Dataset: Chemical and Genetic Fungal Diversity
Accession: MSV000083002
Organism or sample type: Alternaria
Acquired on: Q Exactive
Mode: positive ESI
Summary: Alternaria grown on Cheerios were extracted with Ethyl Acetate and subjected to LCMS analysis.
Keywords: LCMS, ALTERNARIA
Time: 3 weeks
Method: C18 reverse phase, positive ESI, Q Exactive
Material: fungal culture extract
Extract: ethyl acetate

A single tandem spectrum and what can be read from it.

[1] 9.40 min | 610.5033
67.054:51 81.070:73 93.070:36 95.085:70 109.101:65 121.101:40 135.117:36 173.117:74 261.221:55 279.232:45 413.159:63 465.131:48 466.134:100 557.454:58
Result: Composition C36H68NO6+; not identified further. A better scan would help confirm this.
Annotated peaks: 67.054: C5H7+; 81.070: C6H9+; 93.070: C7H9+; 95.085: C7H11+; 109.101: C8H13+; 121.101: C9H13+; 135.117: C10H15+; 173.117: C9H17O3+; 261.221: C18H29O+; 279.232: C18H31O2+; 557.454: C36H61O4+ (loss of 2 H2O + NH3)
